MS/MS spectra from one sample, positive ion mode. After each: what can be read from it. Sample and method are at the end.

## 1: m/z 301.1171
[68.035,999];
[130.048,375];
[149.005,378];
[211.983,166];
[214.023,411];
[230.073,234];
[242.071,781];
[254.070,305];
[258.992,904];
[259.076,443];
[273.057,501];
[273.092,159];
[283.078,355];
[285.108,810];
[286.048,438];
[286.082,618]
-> Tentative composition C16H17N2O4+. A better scan would help confirm this. Retention time: 0.9 min.

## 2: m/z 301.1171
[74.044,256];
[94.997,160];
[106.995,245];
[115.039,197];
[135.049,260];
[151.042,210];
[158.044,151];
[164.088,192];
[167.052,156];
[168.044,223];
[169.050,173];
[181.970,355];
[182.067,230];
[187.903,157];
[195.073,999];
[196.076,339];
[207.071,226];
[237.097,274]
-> Tentative composition C16H17N2O4+. A better scan would help confirm this. Some main peaks are unassigned, so the spectrum may be mixed. Retention time: 0.9 min.

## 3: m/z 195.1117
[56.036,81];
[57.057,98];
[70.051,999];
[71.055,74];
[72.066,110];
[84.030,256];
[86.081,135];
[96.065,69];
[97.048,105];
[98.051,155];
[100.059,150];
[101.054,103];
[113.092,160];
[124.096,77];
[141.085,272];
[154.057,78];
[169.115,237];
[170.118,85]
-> Tentative composition C10H15N2O2+. A better scan would help confirm this. Some main peaks are unassigned, so the spectrum may be mixed. Retention time: 0.9 min.

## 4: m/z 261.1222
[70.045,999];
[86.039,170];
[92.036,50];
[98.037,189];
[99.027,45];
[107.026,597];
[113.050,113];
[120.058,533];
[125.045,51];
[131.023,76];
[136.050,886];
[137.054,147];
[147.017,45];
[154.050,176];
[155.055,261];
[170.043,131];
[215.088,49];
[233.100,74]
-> Ion formula C14H17N2O3+; adduct and structure open. A better scan would help confirm this. Some main peaks are unassigned, so the spectrum may be mixed. Retention time: 0.9 min.

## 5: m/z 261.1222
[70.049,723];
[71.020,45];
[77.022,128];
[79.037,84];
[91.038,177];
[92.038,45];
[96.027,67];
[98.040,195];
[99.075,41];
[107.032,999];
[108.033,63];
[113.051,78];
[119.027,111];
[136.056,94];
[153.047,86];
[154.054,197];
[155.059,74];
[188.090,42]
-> Ion formula C14H17N2O3+; adduct and structure open. A better scan would help confirm this. Some main peaks are unassigned, so the spectrum may be mixed. Retention time: 1.0 min.

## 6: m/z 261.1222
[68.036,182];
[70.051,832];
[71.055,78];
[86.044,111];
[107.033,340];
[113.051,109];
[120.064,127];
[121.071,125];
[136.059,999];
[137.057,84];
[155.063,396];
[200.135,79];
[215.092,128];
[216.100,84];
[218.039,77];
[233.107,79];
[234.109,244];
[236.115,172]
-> Ion formula C14H17N2O3+; adduct and structure open. A better scan would help confirm this. Retention time: 1.0 min.

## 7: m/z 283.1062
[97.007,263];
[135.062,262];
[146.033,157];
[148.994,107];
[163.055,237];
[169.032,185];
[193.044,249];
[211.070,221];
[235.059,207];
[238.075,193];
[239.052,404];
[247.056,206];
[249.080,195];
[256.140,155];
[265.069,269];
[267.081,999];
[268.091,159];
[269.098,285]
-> Ion formula C16H15N2O3+; adduct and structure open. A better scan would help confirm this. Retention time: 1.0 min.

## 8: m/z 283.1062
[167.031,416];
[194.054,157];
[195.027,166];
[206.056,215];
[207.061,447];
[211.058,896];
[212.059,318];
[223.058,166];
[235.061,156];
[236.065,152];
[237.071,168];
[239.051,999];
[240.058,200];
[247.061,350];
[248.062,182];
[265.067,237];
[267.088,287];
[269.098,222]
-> Ion formula C16H15N2O3+; adduct and structure open. A better scan would help confirm this. Some main peaks are unassigned, so the spectrum may be mixed. Retention time: 1.0 min.

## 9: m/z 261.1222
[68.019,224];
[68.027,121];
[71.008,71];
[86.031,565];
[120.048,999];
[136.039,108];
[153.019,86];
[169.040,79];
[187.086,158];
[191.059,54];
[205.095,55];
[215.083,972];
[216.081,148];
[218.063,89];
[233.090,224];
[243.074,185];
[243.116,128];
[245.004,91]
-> Ion formula C14H17N2O3+; adduct and structure open. Retention time: 1.0 min.

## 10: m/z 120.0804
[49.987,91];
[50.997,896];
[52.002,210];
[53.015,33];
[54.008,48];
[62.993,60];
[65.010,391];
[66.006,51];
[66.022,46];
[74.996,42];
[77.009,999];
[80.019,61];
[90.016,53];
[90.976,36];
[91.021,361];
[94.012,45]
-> Tentative composition C8H10N+. A better scan would help confirm this. Some main peaks are unassigned, so the spectrum may be mixed. Retention time: 1.0 min.

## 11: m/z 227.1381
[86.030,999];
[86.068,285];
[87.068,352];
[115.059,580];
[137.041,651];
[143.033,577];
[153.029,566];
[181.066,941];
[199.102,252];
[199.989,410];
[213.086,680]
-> Tentative composition C11H19N2O3+. A better scan would help confirm this. Retention time: 1.1 min.

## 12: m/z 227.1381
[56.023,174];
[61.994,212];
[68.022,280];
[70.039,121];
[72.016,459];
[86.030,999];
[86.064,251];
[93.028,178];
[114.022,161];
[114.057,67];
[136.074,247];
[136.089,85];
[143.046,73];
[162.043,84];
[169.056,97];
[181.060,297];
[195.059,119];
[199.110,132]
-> Tentative composition C11H19N2O3+. A better scan would help confirm this. Some main peaks are unassigned, so the spectrum may be mixed. Retention time: 1.1 min.

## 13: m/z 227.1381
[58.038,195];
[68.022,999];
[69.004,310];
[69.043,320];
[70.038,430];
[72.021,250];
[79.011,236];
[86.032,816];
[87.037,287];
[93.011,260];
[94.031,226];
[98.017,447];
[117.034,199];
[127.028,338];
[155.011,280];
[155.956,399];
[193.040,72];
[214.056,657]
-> Tentative composition C11H19N2O3+. A better scan would help confirm this. Some main peaks are unassigned, so the spectrum may be mixed. Retention time: 1.1 min.

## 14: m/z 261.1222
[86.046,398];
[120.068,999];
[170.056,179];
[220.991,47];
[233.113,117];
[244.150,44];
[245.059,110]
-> Tentative composition C14H17N2O3+. A better scan would help confirm this. Retention time: 1.1 min.
Candidates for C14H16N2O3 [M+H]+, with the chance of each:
  O=C1NC(Cc2ccccc2)C(=O)N2CCC(O)C12, p=0.10
  cyclo(Phe-4-Hyp), O=C1C(Cc2ccccc2)N=C(O)C2CC(O)CN12, p=0.04
  cyclo(-L-Phe-D-6-Hyp), O=C1C(Cc2ccccc2)N=C(O)C2(O)CCCN12, p=0.03
  something else, p=0.83

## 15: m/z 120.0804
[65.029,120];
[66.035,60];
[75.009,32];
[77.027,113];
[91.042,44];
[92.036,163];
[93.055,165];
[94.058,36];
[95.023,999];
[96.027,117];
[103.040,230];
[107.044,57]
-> Tentative composition C8H10N+. Retention time: 1.1 min.

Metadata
Organism: Antarctic bacteria
Mass spectrometer: Agilent QTOF
Sample metadata: treatment: sodium nitroprusside (SNP)
Data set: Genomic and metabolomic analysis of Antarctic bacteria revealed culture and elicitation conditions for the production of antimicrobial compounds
Tags: Metabolome, Antarctic, Bacteria
